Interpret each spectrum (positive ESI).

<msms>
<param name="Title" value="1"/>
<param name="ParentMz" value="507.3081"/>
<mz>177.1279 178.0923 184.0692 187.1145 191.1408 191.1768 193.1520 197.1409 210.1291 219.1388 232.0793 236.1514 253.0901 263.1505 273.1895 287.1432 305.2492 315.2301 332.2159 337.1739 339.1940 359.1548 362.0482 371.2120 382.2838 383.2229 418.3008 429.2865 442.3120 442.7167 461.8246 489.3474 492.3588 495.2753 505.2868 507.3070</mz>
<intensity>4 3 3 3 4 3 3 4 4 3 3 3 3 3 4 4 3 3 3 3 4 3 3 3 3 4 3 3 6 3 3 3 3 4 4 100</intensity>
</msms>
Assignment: Ion formula C30H44NaO5+; adduct and structure open. Another ion of the same compound would help confirm this. RT = 361 s

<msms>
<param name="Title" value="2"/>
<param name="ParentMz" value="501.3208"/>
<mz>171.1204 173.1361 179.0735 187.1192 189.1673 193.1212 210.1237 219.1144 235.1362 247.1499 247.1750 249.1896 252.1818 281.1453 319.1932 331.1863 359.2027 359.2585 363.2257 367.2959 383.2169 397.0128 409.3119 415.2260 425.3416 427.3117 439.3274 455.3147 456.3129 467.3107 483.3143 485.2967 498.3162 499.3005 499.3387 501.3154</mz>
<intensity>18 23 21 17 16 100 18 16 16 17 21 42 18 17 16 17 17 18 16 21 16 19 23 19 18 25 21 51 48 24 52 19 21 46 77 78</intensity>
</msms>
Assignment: Neutral losses: CH2O2 to 455.3147. RT = 367 s

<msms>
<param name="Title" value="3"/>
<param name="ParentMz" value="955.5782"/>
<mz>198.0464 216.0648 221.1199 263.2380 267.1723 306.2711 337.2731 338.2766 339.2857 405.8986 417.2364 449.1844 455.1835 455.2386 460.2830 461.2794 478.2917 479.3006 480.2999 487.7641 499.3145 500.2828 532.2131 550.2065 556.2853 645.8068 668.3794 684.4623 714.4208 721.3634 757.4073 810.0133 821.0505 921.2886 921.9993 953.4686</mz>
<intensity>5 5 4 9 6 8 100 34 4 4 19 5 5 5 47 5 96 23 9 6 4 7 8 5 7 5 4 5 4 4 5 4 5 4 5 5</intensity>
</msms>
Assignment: Tentative composition C46H89N2O14P2+. Class: Glycerophospholipids. Estimated probability 0.82. RT = 378 s

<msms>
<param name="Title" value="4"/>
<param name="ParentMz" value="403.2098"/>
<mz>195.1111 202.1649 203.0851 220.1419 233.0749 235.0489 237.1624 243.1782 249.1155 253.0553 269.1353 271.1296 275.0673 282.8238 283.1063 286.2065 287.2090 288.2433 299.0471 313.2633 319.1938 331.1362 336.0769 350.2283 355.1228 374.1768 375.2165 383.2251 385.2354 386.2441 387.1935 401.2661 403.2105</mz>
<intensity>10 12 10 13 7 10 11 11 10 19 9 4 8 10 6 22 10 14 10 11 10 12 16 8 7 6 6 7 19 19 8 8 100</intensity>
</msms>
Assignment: Tentative composition C21H32NaO6+. A better scan would help confirm this. RT = 347 s

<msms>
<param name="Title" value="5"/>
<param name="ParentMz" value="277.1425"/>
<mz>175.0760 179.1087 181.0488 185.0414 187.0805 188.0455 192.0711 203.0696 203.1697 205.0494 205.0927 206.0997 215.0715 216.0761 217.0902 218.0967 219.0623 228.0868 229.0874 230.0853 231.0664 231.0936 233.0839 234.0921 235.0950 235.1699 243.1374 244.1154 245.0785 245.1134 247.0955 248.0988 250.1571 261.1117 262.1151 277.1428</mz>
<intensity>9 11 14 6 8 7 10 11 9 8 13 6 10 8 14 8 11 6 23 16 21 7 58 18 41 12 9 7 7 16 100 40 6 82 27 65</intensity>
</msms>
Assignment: Neutral losses: C3H6 to 235.0950. Tentative composition C16H21O4+. RT = 332 s

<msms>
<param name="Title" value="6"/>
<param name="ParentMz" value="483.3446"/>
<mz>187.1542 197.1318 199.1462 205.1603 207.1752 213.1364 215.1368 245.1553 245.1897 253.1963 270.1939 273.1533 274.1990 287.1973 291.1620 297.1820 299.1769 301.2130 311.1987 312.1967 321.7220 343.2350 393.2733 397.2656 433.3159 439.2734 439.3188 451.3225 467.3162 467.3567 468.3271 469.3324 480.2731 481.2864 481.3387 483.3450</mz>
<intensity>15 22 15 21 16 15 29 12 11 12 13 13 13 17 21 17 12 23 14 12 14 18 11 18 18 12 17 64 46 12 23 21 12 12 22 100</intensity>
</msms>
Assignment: Tentative composition C29H48NaO4+. Another ion of the same compound would help confirm this. RT = 366 s

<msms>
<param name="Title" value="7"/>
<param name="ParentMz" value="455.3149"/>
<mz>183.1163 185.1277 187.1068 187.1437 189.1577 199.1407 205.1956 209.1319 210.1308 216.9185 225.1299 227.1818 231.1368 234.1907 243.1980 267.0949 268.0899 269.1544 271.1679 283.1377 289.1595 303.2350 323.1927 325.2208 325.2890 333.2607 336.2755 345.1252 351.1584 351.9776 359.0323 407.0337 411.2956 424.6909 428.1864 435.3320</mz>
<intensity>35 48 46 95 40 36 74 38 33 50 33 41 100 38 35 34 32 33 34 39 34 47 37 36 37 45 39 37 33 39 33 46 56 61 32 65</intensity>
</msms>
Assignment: Tentative composition C29H43O4+. Some main peaks are unassigned, so the spectrum may be mixed. RT = 354 s

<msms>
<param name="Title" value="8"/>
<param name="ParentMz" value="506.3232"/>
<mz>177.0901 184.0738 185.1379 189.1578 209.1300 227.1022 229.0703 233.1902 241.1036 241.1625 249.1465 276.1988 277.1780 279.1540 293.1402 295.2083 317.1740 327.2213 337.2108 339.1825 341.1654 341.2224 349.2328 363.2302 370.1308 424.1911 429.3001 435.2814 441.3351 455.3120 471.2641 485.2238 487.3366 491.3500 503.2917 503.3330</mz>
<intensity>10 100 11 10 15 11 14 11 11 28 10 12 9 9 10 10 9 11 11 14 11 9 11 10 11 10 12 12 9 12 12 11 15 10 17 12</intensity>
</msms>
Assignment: Tentative composition C25H49NO7P+. RT = 358 s

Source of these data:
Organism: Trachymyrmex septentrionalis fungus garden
Mass spectrometer: maXis
Run details: material: fungus garden; method: C18 reversed phase, ESI, maXis Q-TOF; extract: dichloromethane/methanol
Dataset: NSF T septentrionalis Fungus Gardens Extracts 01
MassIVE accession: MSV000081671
